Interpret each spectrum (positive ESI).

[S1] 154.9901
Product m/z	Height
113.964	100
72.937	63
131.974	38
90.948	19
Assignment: Likely inorganic or metal-containing ion. Estimated probability 0.80. RT 2.2 min.

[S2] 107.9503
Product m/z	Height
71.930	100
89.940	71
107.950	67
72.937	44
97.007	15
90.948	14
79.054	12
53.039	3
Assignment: Likely inorganic or metal-containing ion. Estimated probability 0.80. RT 2.3 min.

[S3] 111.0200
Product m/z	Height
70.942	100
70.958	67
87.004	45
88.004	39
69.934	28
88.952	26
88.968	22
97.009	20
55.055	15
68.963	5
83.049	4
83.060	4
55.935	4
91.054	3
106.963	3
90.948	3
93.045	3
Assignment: Likely inorganic or metal-containing ion. This scan alone may not settle the call. Estimated probability 0.78. RT 2.3 min.

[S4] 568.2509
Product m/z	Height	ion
110.071	100	C5H8N3+
70.065	73	C4H8N+
235.119	57	C11H15N4O2+
288.146	48	C14H18N5O2+
284.123	32	C10H16N6O4+•
162.103	15	C9H12N3+
169.097	14	C8H13N2O2+
403.172	13	C18H23N6O5+
234.135	9	C11H16N5O+
141.102	8	C7H13N2O+
511.801	8
378.290	7
536.222	7
83.060	7	C4H7N2+
50.902	5
Assignment: C27H34N7O7+; most likely C27H33N7O7 as [M+H]+. No structure assigned. Estimated probability 0.89. RT 2.3 min.
Candidates for C27H33N7O7 [M+H]+, with the chance of each: CC1NC(=O)C2CCCN2C(=O)C(Cc2cnc[nH]2)NC(=O)C(Cc2ccccc2)NC(=O)C(CC(=O)O)NC1=O (in silico), p=0.19; not listed, p=0.81

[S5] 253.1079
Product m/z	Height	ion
253.108	100	precursor
194.072	20	C12H8N3+ loss of C2H5NO
225.114	12	C13H13N4+ loss of CO
184.983	5
79.888	4
Assignment: Ion formula probably C14H13N4O+. This scan alone may not settle the call. Estimated probability 0.81. RT 2.3 min.

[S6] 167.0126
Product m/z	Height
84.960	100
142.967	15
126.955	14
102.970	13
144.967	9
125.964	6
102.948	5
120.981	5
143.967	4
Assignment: Likely inorganic or metal-containing ion. Estimated probability 0.80. RT 2.3 min.

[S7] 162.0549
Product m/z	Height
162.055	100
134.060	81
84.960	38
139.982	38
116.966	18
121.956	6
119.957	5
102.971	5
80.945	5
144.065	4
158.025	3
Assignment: Ion formula probably C9H8NO2+. RT 2.4 min.

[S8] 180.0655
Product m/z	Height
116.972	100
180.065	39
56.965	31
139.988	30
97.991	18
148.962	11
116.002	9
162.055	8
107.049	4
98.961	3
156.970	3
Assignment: Ion formula C9H10NO3+; adduct and structure open. This scan alone may not settle the call. Some main peaks are unassigned, so the spectrum may be mixed. RT 2.4 min.

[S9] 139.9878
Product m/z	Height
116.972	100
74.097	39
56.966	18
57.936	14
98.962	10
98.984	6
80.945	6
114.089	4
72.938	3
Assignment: Likely inorganic or metal-containing ion. Estimated probability 0.80. RT 2.5 min.

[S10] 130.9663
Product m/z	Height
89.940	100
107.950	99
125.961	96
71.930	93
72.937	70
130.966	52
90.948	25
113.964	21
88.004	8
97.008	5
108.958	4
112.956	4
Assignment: Likely inorganic or metal-containing ion. Estimated probability 0.80. RT 2.6 min.

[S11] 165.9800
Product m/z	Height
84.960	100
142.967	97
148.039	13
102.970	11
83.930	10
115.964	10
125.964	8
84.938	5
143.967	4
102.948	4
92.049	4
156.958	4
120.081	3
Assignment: Likely inorganic or metal-containing ion. Estimated probability 0.80. RT 2.6 min.

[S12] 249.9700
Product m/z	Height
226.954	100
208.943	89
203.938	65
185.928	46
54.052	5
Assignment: Likely inorganic or metal-containing ion. Estimated probability 0.80. RT 2.6 min.

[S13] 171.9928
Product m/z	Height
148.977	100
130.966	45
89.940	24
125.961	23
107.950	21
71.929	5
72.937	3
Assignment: Likely inorganic or metal-containing ion. Estimated probability 0.80. RT 2.6 min.

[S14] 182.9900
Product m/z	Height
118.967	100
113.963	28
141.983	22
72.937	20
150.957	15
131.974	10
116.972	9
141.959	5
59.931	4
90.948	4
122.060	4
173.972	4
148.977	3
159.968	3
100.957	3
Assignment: Likely inorganic or metal-containing ion. Estimated probability 0.80. RT 2.6 min.

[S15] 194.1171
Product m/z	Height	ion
194.117	100	precursor
135.044	65	C8H7O2+ loss of C3H9N
58.066	18	C3H8N+
148.977	12
111.968	10
130.966	6
71.952	6
111.984	2
136.047	2
129.979	2
112.967	2
Assignment: Tentatively (4-carboxyphenyl)methyl-trimethylazanium, C[N+](C)(C)Cc1ccc(C(=O)O)cc1 (C11H16NO2, [M]+). Estimated probability 0.53. RT 2.7 min.
Candidates for C11H16NO2 [M]+, with the chance of each: (4-carboxyphenyl)methyl-trimethylazanium, C[N+](C)(C)Cc1ccc(C(=O)O)cc1, p=0.53; not listed, p=0.47

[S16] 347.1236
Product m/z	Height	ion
347.123	100	precursor
301.118	31	C16H17N2O4+ loss of CH2O2
287.101	27
241.097	24	C14H13N2O2+
226.087	20
182.082	16	C9H12NO3+
269.093	16	C15H13N2O3+ loss of C2H6O3
268.097	16	C16H14NO3+ loss of CH5NO3
166.050	13	C8H8NO3+
136.062	8
164.071	8	C9H10NO2+
138.055	7	C7H8NO2+
286.107	6	C16H16NO4+ loss of CH3NO2
319.129	6	C16H19N2O5+ loss of CO
329.113	5	C17H17N2O5+ loss of H2O
298.163	5
240.102	5	C15H14NO2+
311.101	4	C17H15N2O4+ loss of 2 H2O
198.091	4	C13H12NO+
189.957	4
152.054	3
Assignment: C17H19N2O6+; most likely C17H18N2O6 as [M+H]+. No structure assigned. Estimated probability 0.78. RT 2.7 min.

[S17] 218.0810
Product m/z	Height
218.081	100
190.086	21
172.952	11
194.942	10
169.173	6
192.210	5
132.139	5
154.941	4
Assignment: Ion formula probably C12H12NO3+. RT 2.7 min.

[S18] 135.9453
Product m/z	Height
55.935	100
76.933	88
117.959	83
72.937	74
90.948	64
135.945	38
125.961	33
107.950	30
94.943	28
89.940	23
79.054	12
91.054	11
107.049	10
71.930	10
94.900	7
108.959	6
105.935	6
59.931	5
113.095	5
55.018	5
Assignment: Likely inorganic or metal-containing ion. Estimated probability 0.80. RT 2.7 min.

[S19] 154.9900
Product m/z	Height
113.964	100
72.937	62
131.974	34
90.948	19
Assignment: Likely inorganic or metal-containing ion. Estimated probability 0.80. RT 2.8 min.

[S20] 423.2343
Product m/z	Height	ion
156.077	100	C6H10N3O2+
110.071	42	C5H8N3+
169.097	37	C8H13N2O2+
70.065	26	C4H8N+
423.235	25	precursor
141.102	24	C7H13N2O+
255.146	9	C11H19N4O3+
99.127	5
352.071	5
72.081	5	C4H10N+
378.456	5
255.301	4
Assignment: C19H31N6O5+; most likely C19H30N6O5 as [M+H]+. No structure assigned. Class: Polypeptides. Estimated probability 0.87. RT 2.8 min.
Candidates for C19H30N6O5 [M+H]+, with the chance of each: CC(NC(=O)C1CCCN1)C(=O)NC(C(=O)NC(Cc1cnc[nH]1)C(=O)O)C(C)C (in silico), p=0.13; CC(N)C(=O)N1CCCC1C(=O)NC(C(=O)NC(Cc1cnc[nH]1)C(=O)O)C(C)C (in silico), p=0.08; not listed, p=0.79

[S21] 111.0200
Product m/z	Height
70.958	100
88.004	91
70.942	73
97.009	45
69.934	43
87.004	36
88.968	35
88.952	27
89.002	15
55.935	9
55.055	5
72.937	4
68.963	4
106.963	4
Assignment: Likely inorganic or metal-containing ion. This scan alone may not settle the call. Estimated probability 0.78. RT 2.8 min.

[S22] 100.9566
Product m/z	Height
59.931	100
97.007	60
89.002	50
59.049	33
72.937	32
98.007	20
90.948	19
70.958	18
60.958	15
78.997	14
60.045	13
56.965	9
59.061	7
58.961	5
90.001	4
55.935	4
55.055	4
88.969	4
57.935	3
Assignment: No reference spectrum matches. No formula scored well. RT 2.8 min.

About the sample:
Source: Mus musculus
Mass spectrometer: Q Exactive
Study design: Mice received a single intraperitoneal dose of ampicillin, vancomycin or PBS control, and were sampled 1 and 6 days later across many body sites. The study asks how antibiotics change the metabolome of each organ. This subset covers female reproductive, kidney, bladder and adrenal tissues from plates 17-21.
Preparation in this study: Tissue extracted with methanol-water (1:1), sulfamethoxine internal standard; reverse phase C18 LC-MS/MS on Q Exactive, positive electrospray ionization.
Run details: extract: methanol-water (1:1); material: adrenal gland; method: C18 reverse phase, positive ESI, Q Exactive; sex: female
Dataset: ABX 3D Mouse Plates 17-21
Repository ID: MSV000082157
